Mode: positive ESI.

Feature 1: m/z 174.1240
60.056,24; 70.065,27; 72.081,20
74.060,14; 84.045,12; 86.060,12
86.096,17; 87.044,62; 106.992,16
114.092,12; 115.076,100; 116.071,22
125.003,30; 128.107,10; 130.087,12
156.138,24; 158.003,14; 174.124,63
Best ion formula, uncertain: C7H16N3O2+. It comes off at 0.6 min.
Peaks: 174.124 C7H16N3O2+ precursor | 130.087 C6H12NO2+ (CH4N2 lost) | 116.071 C5H10NO2+ (C2H6N2 lost) | 115.076 C6H11O2+ (CH5N3 lost) | 114.092 C6H12NO+ (CH4N2O lost) | 87.044 C4H7O2+ (C3H9N3 lost) | 86.096 C5H12N+ (C2H4N2O2 lost) | 86.060 C4H8NO+ (C3H8N2O lost) | 84.045 C4H6NO+ (C3H10N2O lost) | 74.060 C3H8NO+ (C4H8N2O lost) | 72.081 C4H10N+ (C3H6N2O2 lost) | 70.065 C4H8N+ (C3H8N2O2 lost)

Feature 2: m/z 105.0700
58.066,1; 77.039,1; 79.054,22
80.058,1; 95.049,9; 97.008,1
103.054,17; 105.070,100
The ion is C8H9+. It comes off at 0.7 min.

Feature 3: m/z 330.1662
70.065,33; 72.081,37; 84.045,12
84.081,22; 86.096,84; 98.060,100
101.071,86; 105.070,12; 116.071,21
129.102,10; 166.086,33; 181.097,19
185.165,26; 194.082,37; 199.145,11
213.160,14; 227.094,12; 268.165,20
Best ion formula, uncertain: C14H24N3O6+. It comes off at 0.7 min.
Peaks: 268.165 C13H22N3O3+ (CH2O3 lost) | 213.160 C11H21N2O2+ (C3H3NO4 lost) | 199.145 C10H19N2O2+ (C4H5NO4 lost) | 194.082 C10H12NO3+ (C4H12N2O3 lost) | 185.165 C10H21N2O+ (C4H3NO5 lost) | 181.097 C9H13N2O2+ (C5H11NO4 lost) | 166.086 C9H12NO2+ (C5H12N2O4 lost) | 129.102 C6H13N2O+ | 116.071 C5H10NO2+ | 105.070 C8H9+ | 101.071 C4H9N2O+ | 98.060 C5H8NO+ | 86.096 C5H12N+ | 84.081 C5H10N+ | 84.045 C4H6NO+ | 72.081 C4H10N+ | 70.065 C4H8N+

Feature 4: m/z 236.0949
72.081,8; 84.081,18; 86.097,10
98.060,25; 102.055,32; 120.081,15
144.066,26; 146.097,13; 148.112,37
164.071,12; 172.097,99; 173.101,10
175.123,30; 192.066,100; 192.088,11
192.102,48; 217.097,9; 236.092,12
Fragments with one fitting formula: 172.097 C8H14NO3+, 148.112 C10H14N+, 146.097 C10H12N+, 144.066 C6H10NO3+, 120.081 C8H10N+, 102.055 C4H8NO2+, 98.060 C5H8NO+, 86.097 C5H12N+, 84.081 C5H10N+, 72.081 C4H10N+. It comes off at 0.7 min.

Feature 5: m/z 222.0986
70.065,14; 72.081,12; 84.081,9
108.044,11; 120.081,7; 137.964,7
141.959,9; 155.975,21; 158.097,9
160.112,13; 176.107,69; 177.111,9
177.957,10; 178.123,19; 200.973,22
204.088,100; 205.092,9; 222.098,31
Ion C9H12N5O2+, likely [M+H]+ of C9H11N5O2; structure open. It comes off at 0.7 min.

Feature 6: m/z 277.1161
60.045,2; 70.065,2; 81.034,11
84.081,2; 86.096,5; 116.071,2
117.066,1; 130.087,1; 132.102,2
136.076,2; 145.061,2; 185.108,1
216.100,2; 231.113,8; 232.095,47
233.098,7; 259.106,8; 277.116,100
Ion C12H18N2NaO4+, likely [M+Na]+ of C12H18N2O4; structure open. It comes off at 0.8 min.
Peaks: 277.116 C12H18N2NaO4+ precursor | 259.106 C12H16N2NaO3+ (H2O lost) | 232.095 C11H15NNaO3+ (CH3NO lost) | 216.100 C11H15NNaO2+ (CH3NO2 lost) | 136.076 C8H10NO+ (C4H8NNaO3 lost) | 132.102 C6H14NO2+ (C6H4NNaO2 lost) | 116.071 C5H10NO2+ (C7H8NNaO2 lost) | 86.096 C5H12N+ (C7H6NNaO4 lost) | 84.081 C5H10N+ (C7H8NNaO4 lost) | 81.034 C5H5O+ (C7H13N2NaO3 lost) | 70.065 C4H8N+

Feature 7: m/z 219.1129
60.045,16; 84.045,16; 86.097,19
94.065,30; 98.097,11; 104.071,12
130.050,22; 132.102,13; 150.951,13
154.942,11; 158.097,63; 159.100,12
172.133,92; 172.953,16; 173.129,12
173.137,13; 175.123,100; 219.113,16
The ion is C12H15N2O2+. This ion alone may not settle the call. It comes off at 0.8 min.

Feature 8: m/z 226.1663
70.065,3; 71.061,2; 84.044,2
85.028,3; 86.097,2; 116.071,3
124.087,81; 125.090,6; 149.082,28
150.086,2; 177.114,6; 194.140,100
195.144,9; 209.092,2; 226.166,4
Ion C10H20N5O+, likely [M+H]+ of C10H19N5O; structure open. It comes off at 0.8 min.
Peaks: 226.166 C10H20N5O+ precursor | 194.140 C9H16N5+ (CH4O lost) | 149.082 C7H9N4+ (C3H11NO lost) | 124.087 C6H10N3+ (C4H10N2O lost)

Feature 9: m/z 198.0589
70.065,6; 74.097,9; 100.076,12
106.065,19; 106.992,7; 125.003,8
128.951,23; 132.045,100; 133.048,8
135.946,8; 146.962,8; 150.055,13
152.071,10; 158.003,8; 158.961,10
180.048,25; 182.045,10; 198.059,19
Probably not a sample metabolite as such: calcium adduct ion, CaC11H12N+. It comes off at 0.8 min.

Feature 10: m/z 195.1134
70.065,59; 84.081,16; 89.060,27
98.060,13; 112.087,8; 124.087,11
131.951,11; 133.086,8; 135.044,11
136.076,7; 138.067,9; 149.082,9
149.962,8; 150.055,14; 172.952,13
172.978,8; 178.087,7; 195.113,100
Ion C10H15N2O2+, likely [M+H]+ of C10H14N2O2; structure open. Class: Carboxylic acids and derivatives. A better scan would help confirm this. It comes off at 0.8 min.
Peaks: 195.113 C10H15N2O2+ precursor | 178.087 C10H12NO2+ (NH3 lost) | 150.055 C8H8NO2+ (C2H7N lost) | 136.076 C8H10NO+ (C2H5NO lost) | 135.044 C8H7O2+ (C2H8N2 lost) | 98.060 C5H8NO+ (C5H7NO lost) | 84.081 C5H10N+ (C5H5NO2 lost) | 70.065 C4H8N+ (C6H7NO2 lost)
Candidates for C10H14N2O2 [M+H]+, with the chance of each: 40% O=C1C2CCCN2C(=O)C2CCCN12 | 3% C=CCC1NC(=O)C2CCCN2C1=O | 3% O=C1NC2(CCC2)C(=O)N2CCCC12 | 54% not listed

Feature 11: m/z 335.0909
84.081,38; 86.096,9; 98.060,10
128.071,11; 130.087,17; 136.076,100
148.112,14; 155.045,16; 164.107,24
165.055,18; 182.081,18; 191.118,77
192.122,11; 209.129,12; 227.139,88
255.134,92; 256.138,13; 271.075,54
Ion C12H19N2O7S+, likely [M+H]+ of C12H18N2O7S; structure open. It comes off at 0.8 min.
Peaks: 271.075 C11H15N2O4S+ (CH2O2 + H2O lost) | 255.134 C12H19N2O4+ (SO3 lost) | 227.139 C11H19N2O3+ (CO4S lost) | 209.129 C11H17N2O2+ (CH2O5S lost) | 191.118 C11H15N2O+ (CH4O6S lost) | 182.081 C9H12NO3+ (C3H7NO4S lost) | 165.055 C9H9O3+ (C3H10N2O4S lost) | 164.107 C10H14NO+ (C2H5NO6S lost) | 155.045 C6H7N2O3+ (C6H12O4S lost) | 148.112 C10H14N+ (C2H5NO7S lost) | 136.076 C8H10NO+ (C4H9NO6S lost) | 130.087 C6H12NO2+ | 128.071 C6H10NO2+ | 98.060 C5H8NO+ | 86.096 C5H12N+ | 84.081 C5H10N+

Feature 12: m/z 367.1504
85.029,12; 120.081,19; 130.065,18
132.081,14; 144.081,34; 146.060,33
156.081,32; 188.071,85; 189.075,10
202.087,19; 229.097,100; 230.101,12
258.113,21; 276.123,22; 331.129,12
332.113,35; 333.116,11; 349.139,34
Likely 1-beta-D-Glucopyranosyl-L-tryptophan, NC(Cc1cn(C2OC(CO)C(O)C(O)C2O)c2ccccc12)C(=O)O or a close isomer (C17H22N2O7, [M+H]+). It comes off at 0.8 min.
Peaks: 349.139 C17H21N2O6+ (H2O lost) | 332.113 C17H18NO6+ (H2O + NH3 lost) | 331.129 C17H19N2O5+ (2 H2O lost) | 276.123 C15H18NO4+ (C2H5NO3 lost) | 258.113 C15H16NO3+ (C2H7NO4 lost) | 229.097 C13H13N2O2+ (C4H10O5 lost) | 202.087 C12H12NO2+ (C5H11NO5 lost) | 188.071 C11H10NO2+ (C6H13NO5 lost) | 156.081 C11H10N+ | 146.060 C9H8NO+ | 144.081 C10H10N+ | 132.081 C9H10N+ | 130.065 C9H8N+ | 120.081 C8H10N+ | 85.029 C4H5O2+
Candidates for C17H22N2O7 [M+H]+, with the chance of each: 30% Tryptophan 2-C-mannoside, NC(Cc1c(C2OC(CO)C(O)C(O)C2O)[nH]c2ccccc12)C(=O)O | 22% 1-beta-D-Glucopyranosyl-L-tryptophan, NC(Cc1cn(C2OC(CO)C(O)C(O)C2O)c2ccccc12)C(=O)O | 3% O=C(O)C1Cc2c([nH]c3ccccc23)C(C(O)C(O)C(O)C(O)CO)N1 | 45% not listed

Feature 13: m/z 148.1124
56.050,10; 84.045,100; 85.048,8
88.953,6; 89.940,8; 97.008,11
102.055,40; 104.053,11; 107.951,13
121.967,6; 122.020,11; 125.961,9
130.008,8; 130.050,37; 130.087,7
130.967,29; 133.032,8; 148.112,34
The ion is C10H14N+. May be an in-source fragment. Some main peaks are unassigned, so the spectrum may be mixed. It comes off at 0.9 min.

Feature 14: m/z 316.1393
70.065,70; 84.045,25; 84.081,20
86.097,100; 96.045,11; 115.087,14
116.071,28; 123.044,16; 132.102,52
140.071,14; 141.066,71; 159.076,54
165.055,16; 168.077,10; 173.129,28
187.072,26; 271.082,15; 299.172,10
Best ion formula, uncertain: C14H22NO7+. This ion alone may not settle the call. It comes off at 0.9 min.
Peaks: 271.082 C12H15O7+ (C2H7N lost) | 165.055 C9H9O3+ (C5H13NO4 lost) | 140.071 C7H10NO2+ (C7H12O5 lost) | 132.102 C6H14NO2+ (C8H8O5 lost) | 123.044 C7H7O2+ (C7H15NO5 lost) | 116.071 C5H10NO2+ | 96.045 C5H6NO+ | 86.097 C5H12N+ | 84.081 C5H10N+ | 84.045 C4H6NO+ | 70.065 C4H8N+

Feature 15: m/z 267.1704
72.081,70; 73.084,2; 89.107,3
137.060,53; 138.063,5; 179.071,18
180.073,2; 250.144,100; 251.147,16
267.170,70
Likely COc1cc(CCC(=O)NCCCCN)ccc1O (C14H22N2O3, [M+H]+). Class: Phenols. It comes off at 0.9 min.
Peaks: 267.170 C14H23N2O3+ precursor | 250.144 C14H20NO3+ (NH3 lost) | 179.071 C10H11O3+ from *C(=O)CCc1ccc(O)c(OC)c1 | 137.060 C8H9O2+ from *Cc1ccc(O)c(OC)c1 | 72.081 C4H10N+ from *CCCCN
Candidates for C14H22N2O3 [M+H]+, with the chance of each: 76% COc1cc(CCC(=O)NCCCCN)ccc1O | 24% not listed

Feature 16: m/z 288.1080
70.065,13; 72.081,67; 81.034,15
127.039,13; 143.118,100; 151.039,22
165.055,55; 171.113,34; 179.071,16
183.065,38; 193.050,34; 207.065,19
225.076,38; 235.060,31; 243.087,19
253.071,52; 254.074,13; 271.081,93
The ion is C12H18NO7+. It comes off at 0.9 min.
Peaks: 271.081 C12H15O7+ (NH3 lost) | 253.071 C12H13O6+ (H2O + NH3 lost) | 243.087 C11H15O6+ (CH3NO lost) | 235.060 C12H11O5+ (2 H2O + NH3 lost) | 225.076 C11H13O5+ (CH5NO2 lost) | 207.065 C11H11O4+ (CH7NO3 lost) | 193.050 C10H9O4+ (C2H9NO3 lost) | 183.065 C9H11O4+ (C3H7NO3 lost) | 179.071 C10H11O3+ (C2H7NO4 lost) | 165.055 C9H9O3+ (C3H9NO4 lost) | 151.039 C8H7O3+ (C4H11NO4 lost) | 127.039 C6H7O3+ (C6H11NO4 lost) | 81.034 C5H5O+

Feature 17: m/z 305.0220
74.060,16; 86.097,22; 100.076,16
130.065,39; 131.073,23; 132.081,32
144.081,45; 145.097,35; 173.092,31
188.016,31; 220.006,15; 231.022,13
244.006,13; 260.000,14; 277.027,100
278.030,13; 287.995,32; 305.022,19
Probably not a sample metabolite as such: iron adduct ion, FeC12H13N2O4+. It comes off at 1.0 min.

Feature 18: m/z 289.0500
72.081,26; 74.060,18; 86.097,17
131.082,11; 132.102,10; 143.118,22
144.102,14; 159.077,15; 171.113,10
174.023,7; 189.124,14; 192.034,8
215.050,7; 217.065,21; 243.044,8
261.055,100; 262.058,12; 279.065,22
Losses from the precursor: CO to 261.055. Fragments with one fitting formula: 159.077 C6H11N2O3+, 131.082 C5H11N2O2+, 86.097 C5H12N+, 74.060 C3H8NO+, 72.081 C4H10N+. It comes off at 1.0 min.

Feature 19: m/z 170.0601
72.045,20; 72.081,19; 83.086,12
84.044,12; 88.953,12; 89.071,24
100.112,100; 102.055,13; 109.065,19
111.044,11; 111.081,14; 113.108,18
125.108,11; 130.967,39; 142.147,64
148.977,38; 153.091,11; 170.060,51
Best ion formula, uncertain: C11H8NO+. This ion alone may not settle the call. Some main peaks are unassigned, so the spectrum may be mixed. It comes off at 1.1 min.

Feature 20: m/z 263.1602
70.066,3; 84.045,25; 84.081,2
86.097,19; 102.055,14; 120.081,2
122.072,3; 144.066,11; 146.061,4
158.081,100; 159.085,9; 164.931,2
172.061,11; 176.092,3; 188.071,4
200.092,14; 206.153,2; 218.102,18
Ion C11H23N2O5+, likely [M+NH4]+ of C11H19NO5; structure open. Class: Carboxylic acids and derivatives. It comes off at 1.1 min.
Peaks: 218.102 C9H16NO5+ (C2H7N lost) | 200.092 C9H14NO4+ (C2H9NO lost) | 158.081 C7H12NO3+ (C4H11NO2 lost) | 144.066 C6H10NO3+ (C5H13NO2 lost) | 102.055 C4H8NO2+ (C7H15NO3 lost) | 86.097 C5H12N+ (C6H11NO5 lost) | 84.045 C4H6NO+ (C7H17NO4 lost)

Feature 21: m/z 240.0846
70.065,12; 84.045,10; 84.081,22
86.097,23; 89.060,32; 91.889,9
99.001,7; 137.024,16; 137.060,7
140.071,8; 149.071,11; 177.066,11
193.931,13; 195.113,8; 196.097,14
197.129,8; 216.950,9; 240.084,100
Ion C9H15NNaO5+, likely [M+Na]+ of C9H15NO5; structure open. This ion alone may not settle the call. It comes off at 1.1 min.
Peaks: 240.084 C9H15NNaO5+ precursor | 140.071 C7H10NO2+ (C2H5NaO3 lost) | 137.060 C8H9O2+ (CH6NNaO3 lost) | 137.024 C7H5O3+ (C2H10NNaO2 lost) | 89.060 C4H9O2+ (C5H6NNaO3 lost) | 86.097 C5H12N+ (C4H3NaO5 lost) | 84.081 C5H10N+ (C4H5NaO5 lost) | 84.045 C4H6NO+ (C5H9NaO4 lost) | 70.065 C4H8N+ (C5H7NaO5 lost)

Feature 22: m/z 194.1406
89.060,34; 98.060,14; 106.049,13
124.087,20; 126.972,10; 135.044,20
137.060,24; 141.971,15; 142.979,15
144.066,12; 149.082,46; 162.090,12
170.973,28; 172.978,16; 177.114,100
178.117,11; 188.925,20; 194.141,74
Losses from the precursor: NH3 to 177.114, C2H7N to 149.082. Fragments with one fitting formula: 149.082 C7H9N4+, 124.087 C6H10N3+, 89.060 C4H9O2+. It comes off at 1.1 min.

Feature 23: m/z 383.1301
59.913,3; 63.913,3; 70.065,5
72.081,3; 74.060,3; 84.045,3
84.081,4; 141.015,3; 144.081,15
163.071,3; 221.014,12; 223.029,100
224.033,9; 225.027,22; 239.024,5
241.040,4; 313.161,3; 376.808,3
Fragments with one fitting formula: 144.081 C10H10N+, 70.065 C4H8N+. It comes off at 1.3 min.

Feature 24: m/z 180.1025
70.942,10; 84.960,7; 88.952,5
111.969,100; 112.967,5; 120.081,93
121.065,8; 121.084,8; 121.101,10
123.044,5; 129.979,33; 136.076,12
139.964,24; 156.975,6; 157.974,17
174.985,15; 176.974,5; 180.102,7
The ion is C10H14NO2+. Some main peaks are unassigned, so the spectrum may be mixed. It comes off at 1.4 min.

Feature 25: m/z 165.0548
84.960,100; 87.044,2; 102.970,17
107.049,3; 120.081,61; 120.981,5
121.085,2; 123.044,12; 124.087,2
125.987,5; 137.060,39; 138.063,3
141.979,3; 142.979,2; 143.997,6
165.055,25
Losses from the precursor: CO to 137.060, C2H2O to 123.044. Fragments with one fitting formula: 137.060 C8H9O2+, 123.044 C7H7O2+. It comes off at 1.4 min.
